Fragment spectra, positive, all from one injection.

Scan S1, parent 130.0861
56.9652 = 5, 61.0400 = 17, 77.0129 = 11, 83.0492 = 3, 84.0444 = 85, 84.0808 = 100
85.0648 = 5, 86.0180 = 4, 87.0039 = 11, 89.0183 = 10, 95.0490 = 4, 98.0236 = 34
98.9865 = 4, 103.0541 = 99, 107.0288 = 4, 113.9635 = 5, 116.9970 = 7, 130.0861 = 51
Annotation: Likely formula C6H11NO2 ([M+H]+, ion C6H12NO2+). Eluted at 180 s.
Assigned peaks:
  84.0444: C4H6NO+ (loss of C2H6O)
  84.0808: C5H10N+ (loss of CH2O2)
  85.0648: C5H9O+ (loss of CH3NO)
  95.0490: C6H7O+ (loss of H2O + NH3)
  130.0861: precursor

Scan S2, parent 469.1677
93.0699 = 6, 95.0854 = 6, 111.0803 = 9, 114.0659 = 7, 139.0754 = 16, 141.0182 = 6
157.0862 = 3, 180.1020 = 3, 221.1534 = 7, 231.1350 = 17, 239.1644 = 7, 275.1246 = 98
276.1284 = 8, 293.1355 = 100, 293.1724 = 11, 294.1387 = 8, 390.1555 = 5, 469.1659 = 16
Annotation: Best ion formula, uncertain: C20H30NaO11+. Eluted at 180 s.
Assigned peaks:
  93.0699: C7H9+
  95.0854: C7H11+
  111.0803: C7H11O+
  139.0754: C8H11O2+
  141.0182: C6H5O4+
  221.1534: C14H21O2+
  231.1350: C13H20NaO2+
  239.1644: C14H23O3+
  275.1246: C14H20NaO4+
  293.1355: C14H22NaO5+
  293.1724: C15H26NaO4+
  469.1659: precursor

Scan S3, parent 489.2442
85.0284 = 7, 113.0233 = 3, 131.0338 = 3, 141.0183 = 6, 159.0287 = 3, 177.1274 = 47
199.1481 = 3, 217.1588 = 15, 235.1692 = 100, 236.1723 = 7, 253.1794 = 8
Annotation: Candidate ion formulas, none certain: C22H37N2O10+, score 0.35. Small ions: 85.0284 C4H5O2+. Eluted at 177 s.

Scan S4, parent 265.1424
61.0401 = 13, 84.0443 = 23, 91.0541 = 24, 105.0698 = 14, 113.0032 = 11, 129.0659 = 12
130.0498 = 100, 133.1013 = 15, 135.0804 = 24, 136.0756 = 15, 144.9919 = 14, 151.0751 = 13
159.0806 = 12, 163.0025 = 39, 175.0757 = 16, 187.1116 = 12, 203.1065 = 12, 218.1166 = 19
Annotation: Best ion formula, uncertain: C15H21O4+. A better scan would help confirm this. Much of the strong signal is not assigned to this ion. Eluted at 146 s.

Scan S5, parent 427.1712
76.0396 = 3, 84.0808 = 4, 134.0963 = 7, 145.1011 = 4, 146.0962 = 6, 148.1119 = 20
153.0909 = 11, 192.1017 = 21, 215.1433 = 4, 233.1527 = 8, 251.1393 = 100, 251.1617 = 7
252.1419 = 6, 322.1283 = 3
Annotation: Candidate ion formulas, none certain: C19H27N2O9+, score 0.36. Losses from the precursor: C6H8O6 to 251.1393. Small ions: 148.1119 C10H14N+, 146.0962 C10H12N+, 134.0963 C9H12N+. Eluted at 152 s.

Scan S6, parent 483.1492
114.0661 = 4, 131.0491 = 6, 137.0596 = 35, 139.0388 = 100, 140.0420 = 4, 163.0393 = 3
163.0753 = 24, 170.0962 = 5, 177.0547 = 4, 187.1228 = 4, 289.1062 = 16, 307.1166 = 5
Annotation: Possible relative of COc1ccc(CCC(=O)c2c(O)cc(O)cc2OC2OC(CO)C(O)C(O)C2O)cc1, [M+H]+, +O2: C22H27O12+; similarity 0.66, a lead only. Small ions: 139.0388 C7H7O3+. Eluted at 145 s.

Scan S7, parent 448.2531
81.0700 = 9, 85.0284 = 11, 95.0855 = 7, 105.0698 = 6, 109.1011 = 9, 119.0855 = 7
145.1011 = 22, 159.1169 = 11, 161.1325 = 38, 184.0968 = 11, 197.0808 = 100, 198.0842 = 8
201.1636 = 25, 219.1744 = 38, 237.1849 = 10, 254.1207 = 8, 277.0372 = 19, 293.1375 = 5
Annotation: Composition C21H38NO9+; not identified further. A better scan would help confirm this. Eluted at 178 s.
Assigned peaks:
  81.0700: C6H9+
  85.0284: C4H5O2+
  95.0855: C7H11+
  105.0698: C8H9+
  109.1011: C8H13+
  119.0855: C9H11+
  145.1011: C11H13+
  159.1169: C12H15+
  161.1325: C12H17+
  184.0968: C9H14NO3+
  197.0808: C10H13O4+
  201.1636: C15H21+
  219.1744: C15H23O+
  237.1849: C15H25O2+

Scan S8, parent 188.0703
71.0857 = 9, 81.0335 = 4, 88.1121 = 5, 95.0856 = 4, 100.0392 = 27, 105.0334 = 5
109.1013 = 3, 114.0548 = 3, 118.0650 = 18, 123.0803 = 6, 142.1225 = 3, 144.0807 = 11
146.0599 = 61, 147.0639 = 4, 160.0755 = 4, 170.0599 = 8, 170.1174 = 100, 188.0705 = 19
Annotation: Composition C11H10NO2+; not identified further. Eluted at 165 s.
Assigned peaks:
  100.0392: C4H6NO2+ (loss of C7H4)
  105.0334: C7H5O+ (loss of C4H5NO)
  118.0650: C8H8N+ (loss of C3H2O2)
  144.0807: C10H10N+ (loss of CO2)
  146.0599: C9H8NO+ (loss of C2H2O)
  170.0599: C11H8NO+ (loss of H2O)
  188.0705: precursor

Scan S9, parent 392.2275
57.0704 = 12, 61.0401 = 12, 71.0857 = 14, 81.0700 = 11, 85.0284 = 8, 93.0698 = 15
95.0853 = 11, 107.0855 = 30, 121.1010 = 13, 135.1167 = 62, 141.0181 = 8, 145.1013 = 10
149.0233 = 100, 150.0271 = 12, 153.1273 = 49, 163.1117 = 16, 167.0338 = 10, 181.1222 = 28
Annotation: Likely formula C18H30O8 ([M+NH4]+, ion C18H34NO8+). A better scan would help confirm this. Eluted at 192 s.
Assigned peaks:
  57.0704: C4H9+
  71.0857: C5H11+
  81.0700: C6H9+
  85.0284: C4H5O2+
  93.0698: C7H9+
  95.0853: C7H11+
  107.0855: C8H11+
  121.1010: C9H13+
  135.1167: C10H15+
  141.0181: C6H5O4+
  145.1013: C11H13+
  149.0233: C8H5O3+
  153.1273: C10H17O+
  163.1117: C11H15O+
  167.0338: C8H7O4+
  181.1222: C11H17O2+

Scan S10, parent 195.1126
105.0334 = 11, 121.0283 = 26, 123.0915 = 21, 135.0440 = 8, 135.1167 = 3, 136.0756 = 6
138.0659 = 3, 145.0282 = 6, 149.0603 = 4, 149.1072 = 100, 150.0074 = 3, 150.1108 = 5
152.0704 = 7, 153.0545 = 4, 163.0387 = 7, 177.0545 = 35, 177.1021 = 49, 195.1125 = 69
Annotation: Likely formula C10H14N2O2 ([M+H]+, ion C10H15N2O2+). Eluted at 146 s.
Assigned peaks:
  105.0334: C7H5O+ (loss of C3H10N2O)
  121.0283: C7H5O2+ (loss of C3H10N2)
  123.0915: C7H11N2+ (loss of C3H4O2)
  135.0440: C8H7O2+ (loss of C2H8N2)
  136.0756: C8H10NO+ (loss of C2H5NO)
  149.0603: C9H9O2+ (loss of CH6N2)
  149.1072: C9H13N2+ (loss of CH2O2)
  152.0704: C8H10NO2+ (loss of C2H5N)
  177.1021: C10H13N2O+ (loss of H2O)
  195.1125: precursor

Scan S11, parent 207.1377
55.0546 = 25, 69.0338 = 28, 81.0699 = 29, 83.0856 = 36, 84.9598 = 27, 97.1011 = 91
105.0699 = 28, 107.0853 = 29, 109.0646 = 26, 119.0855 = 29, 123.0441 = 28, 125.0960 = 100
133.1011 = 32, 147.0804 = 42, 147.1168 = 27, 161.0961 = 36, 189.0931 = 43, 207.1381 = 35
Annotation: Losses from the precursor: C2H6O to 161.0961, C2H4O2 to 147.1168. Small ions: 147.1168 C11H15+, 133.1011 C10H13+, 125.0960 C8H13O+, 123.0441 C7H7O2+, 119.0855 C9H11+, 107.0853 C8H11+, 105.0699 C8H9+, 97.1011 C7H13+, 83.0856 C6H11+, 81.0699 C6H9+, 69.0338 C4H5O+, 55.0546 C4H7+. Eluted at 169 s.

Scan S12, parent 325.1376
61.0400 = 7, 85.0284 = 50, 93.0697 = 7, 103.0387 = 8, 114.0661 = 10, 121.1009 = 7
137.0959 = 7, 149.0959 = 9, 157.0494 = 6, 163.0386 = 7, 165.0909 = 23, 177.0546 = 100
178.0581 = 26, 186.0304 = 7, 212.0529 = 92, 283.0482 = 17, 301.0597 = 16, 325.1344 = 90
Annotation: Small ions: 149.0959 C10H13O+, 121.1009 C9H13+, 114.0661 C4H8N3O+, 103.0387 C4H7O3+, 93.0697 C7H9+, 85.0284 C4H5O2+. Eluted at 162 s.

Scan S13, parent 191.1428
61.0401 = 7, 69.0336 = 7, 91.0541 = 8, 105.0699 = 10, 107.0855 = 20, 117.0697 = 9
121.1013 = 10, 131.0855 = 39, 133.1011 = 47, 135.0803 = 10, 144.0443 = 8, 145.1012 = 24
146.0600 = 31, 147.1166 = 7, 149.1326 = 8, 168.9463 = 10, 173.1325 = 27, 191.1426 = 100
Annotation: Losses from the precursor: H2O to 173.1325, C2H2O to 149.1326, C2H6O to 145.1012, C4H8 to 135.0803. Small ions: 173.1325 C13H17+, 149.1326 C11H17+, 147.1166 C11H15+, 145.1012 C11H13+, 133.1011 C10H13+, 131.0855 C10H11+, 121.1013 C9H13+, 117.0697 C9H9+, 107.0855 C8H11+, 105.0699 C8H9+, 91.0541 C7H7+, 69.0336 C4H5O+. Commonly read as 91.0541 (benzyl or tropylium), though other structures fit. Eluted at 154 s.

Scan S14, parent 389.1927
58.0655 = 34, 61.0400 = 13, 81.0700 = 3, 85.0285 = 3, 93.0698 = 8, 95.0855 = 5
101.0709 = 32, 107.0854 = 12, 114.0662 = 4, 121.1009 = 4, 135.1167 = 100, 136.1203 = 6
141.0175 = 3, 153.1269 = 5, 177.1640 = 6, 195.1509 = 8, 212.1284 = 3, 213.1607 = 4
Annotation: Candidate ion formulas, none certain: C18H25N6O4+, score 0.15. Small ions: 135.1167 C10H15+, 107.0854 C8H11+, 101.0709 C4H9N2O+, 95.0855 C7H11+, 93.0698 C7H9+, 58.0655 C3H8N+. Eluted at 167 s.

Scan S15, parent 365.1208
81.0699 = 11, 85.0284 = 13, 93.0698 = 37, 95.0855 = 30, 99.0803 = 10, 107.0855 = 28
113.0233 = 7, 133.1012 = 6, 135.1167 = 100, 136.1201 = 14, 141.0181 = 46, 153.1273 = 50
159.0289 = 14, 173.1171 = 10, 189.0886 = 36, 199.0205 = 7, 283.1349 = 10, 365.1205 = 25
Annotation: Best ion formula, uncertain: C16H22NaO8+. Eluted at 170 s.
Assigned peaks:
  81.0699: C6H9+
  85.0284: C4H5O2+
  93.0698: C7H9+
  95.0855: C7H11+
  99.0803: C6H11O+
  107.0855: C8H11+
  113.0233: C5H5O3+
  133.1012: C10H13+
  135.1167: C10H15+
  141.0181: C6H5O4+
  153.1273: C10H17O+
  159.0289: C6H7O5+
  173.1171: C9H17O3+
  189.0886: C10H14NaO2+
  199.0205: C6H8NaO6+
  365.1205: precursor

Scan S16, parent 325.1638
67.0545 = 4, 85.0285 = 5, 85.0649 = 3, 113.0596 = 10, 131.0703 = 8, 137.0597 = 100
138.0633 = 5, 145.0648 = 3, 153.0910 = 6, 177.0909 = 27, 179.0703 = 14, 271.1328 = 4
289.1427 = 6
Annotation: Likely formula C17H24O6 ([M+H]+, ion C17H25O6+). Eluted at 173 s.
Candidates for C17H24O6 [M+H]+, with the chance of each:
  COc1cc(CCC(=O)CC(O)CCCCC(=O)O)ccc1O (in silico): 0.18
  not listed: 0.82
Assigned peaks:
  67.0545: C5H7+
  85.0285: C4H5O2+
  113.0596: C6H9O2+
  131.0703: C6H11O3+
  137.0597: C8H9O2+
  153.0910: C9H13O2+
  177.0909: C11H13O2+
  179.0703: C10H11O3+
  289.1427: C17H21O4+ (loss of 2 H2O)

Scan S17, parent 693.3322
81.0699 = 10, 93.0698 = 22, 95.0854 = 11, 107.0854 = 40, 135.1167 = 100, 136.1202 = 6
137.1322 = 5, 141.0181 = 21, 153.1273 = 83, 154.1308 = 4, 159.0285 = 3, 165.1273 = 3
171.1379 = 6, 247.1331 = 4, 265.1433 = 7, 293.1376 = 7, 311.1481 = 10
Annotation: Best ion formula, uncertain: C32H53O16+. Eluted at 194 s.
Assigned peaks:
  81.0699: C6H9+
  93.0698: C7H9+
  95.0854: C7H11+
  107.0854: C8H11+
  135.1167: C10H15+
  137.1322: C10H17+
  141.0181: C6H5O4+
  153.1273: C10H17O+
  171.1379: C10H19O2+
  247.1331: C15H19O3+
  265.1433: C15H21O4+
  293.1376: C16H21O5+
  311.1481: C16H23O6+

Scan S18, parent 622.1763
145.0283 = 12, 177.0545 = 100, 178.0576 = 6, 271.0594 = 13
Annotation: Best ion formula, uncertain: C28H32NO15+. Eluted at 145 s.
Assigned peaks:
  145.0283: C9H5O2+
  177.0545: C10H9O3+
  271.0594: C15H11O5+

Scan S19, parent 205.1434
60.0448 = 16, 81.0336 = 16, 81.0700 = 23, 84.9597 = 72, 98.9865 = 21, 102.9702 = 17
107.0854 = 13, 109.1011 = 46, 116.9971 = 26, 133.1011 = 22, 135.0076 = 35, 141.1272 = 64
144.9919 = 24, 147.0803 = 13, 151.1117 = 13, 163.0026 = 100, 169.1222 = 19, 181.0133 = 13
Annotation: Composition C10H21O4+; not identified further. Another ion of the same compound would help confirm this. Much of the strong signal is not assigned to this ion. Eluted at 176 s.

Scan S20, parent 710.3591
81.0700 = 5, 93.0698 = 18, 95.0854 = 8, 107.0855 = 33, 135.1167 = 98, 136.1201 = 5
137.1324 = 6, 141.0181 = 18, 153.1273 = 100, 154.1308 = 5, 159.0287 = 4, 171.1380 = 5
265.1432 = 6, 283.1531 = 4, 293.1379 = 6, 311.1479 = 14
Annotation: Likely formula C32H52O16 ([M+NH4]+, ion C32H56NO16+). Eluted at 194 s.
Assigned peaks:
  81.0700: C6H9+
  93.0698: C7H9+
  95.0854: C7H11+
  107.0855: C8H11+
  135.1167: C10H15+
  137.1324: C10H17+
  141.0181: C6H5O4+
  153.1273: C10H17O+
  159.0287: C6H7O5+
  171.1380: C10H19O2+
  265.1432: C15H21O4+
  283.1531: C15H23O5+
  293.1379: C16H21O5+
  311.1479: C16H23O6+

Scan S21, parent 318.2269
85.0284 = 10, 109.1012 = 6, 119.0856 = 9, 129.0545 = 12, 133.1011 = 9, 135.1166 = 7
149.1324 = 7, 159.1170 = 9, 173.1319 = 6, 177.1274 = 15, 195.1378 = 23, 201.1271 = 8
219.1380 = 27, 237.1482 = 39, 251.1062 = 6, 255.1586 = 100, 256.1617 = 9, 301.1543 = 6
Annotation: Best ion formula, uncertain: C16H32NO5+. A better scan would help confirm this. Eluted at 185 s.
Assigned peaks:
  85.0284: C4H5O2+
  109.1012: C8H13+
  119.0856: C9H11+
  129.0545: C6H9O3+
  133.1011: C10H13+
  135.1166: C10H15+
  149.1324: C11H17+
  159.1170: C12H15+
  173.1319: C13H17+
  201.1271: C14H17O+
  219.1380: C14H19O2+ (loss of C2H13NO3)
  237.1482: C14H21O3+ (loss of C2H11NO2)
  255.1586: C14H23O4+ (loss of C2H9NO)

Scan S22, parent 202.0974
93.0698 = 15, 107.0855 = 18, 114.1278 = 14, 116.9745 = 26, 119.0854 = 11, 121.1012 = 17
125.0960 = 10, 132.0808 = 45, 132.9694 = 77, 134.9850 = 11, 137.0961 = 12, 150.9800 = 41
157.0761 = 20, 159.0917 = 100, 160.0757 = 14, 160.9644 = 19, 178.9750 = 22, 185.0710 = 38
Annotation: Best ion formula, uncertain: C11H12N3O+. Eluted at 160 s.
Assigned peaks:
  93.0698: C7H9+
  107.0855: C8H11+ (loss of C3HN3O)
  119.0854: C9H11+ (loss of C2HN3O)
  132.0808: C9H10N+ (loss of C2H2N2O)
  157.0761: C10H9N2+ (loss of CH3NO)
  159.0917: C10H11N2+ (loss of HNCO)
  160.0757: C10H10NO+ (loss of CH2N2)
  185.0710: C11H9N2O+ (loss of NH3)

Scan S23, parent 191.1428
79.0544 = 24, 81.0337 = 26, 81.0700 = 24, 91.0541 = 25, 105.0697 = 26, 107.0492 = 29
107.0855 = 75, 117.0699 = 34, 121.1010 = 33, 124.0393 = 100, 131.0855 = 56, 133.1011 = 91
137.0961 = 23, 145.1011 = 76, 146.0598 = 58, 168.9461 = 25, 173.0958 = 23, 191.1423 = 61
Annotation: Composition C13H19O+; not identified further. Eluted at 188 s.
Assigned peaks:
  79.0544: C6H7+
  81.0337: C5H5O+
  81.0700: C6H9+
  91.0541: C7H7+
  105.0697: C8H9+ (loss of C5H10O)
  107.0492: C7H7O+ (loss of C6H12)
  107.0855: C8H11+ (loss of C5H8O)
  117.0699: C9H9+ (loss of C4H10O)
  121.1010: C9H13+ (loss of C4H6O)
  131.0855: C10H11+ (loss of C3H8O)
  133.1011: C10H13+ (loss of C3H6O)
  137.0961: C9H13O+ (loss of C4H6)
  145.1011: C11H13+ (loss of C2H6O)
  191.1423: precursor

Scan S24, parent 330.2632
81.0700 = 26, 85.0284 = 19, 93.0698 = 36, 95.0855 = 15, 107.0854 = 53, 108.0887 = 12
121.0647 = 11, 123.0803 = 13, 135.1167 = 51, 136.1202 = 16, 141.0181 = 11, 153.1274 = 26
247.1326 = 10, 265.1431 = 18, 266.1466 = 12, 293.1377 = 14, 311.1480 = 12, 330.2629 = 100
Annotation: Best ion formula, uncertain: C18H36NO4+. Eluted at 191 s.
Assigned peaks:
  81.0700: C6H9+
  85.0284: C4H5O2+
  93.0698: C7H9+
  95.0855: C7H11+
  107.0854: C8H11+
  121.0647: C8H9O+
  123.0803: C8H11O+
  135.1167: C10H15+
  153.1274: C10H17O+
  330.2629: precursor

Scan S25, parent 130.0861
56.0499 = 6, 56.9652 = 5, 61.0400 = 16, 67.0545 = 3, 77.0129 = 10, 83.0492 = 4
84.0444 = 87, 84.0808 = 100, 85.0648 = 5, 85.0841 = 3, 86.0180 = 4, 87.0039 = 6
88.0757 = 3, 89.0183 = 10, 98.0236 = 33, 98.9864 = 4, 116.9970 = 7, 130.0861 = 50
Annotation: Likely formula C6H11NO2 ([M+H]+, ion C6H12NO2+). Eluted at 145 s.
Assigned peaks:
  56.0499: C3H6N+ (loss of C3H6O2)
  84.0444: C4H6NO+ (loss of C2H6O)
  84.0808: C5H10N+ (loss of CH2O2)
  85.0648: C5H9O+ (loss of CH3NO)
  130.0861: precursor

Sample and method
Organism or sample type: Homo sapiens
Instrument: Q Exactive
Clinical group: type 1 diabetes, overweight
Method: C18 RP-UHPLC, positive mode, Q Exactive
Material: urine
Data set: IIN - Seed Urine Data
Tags: Urine, Diabetes, Human
Repository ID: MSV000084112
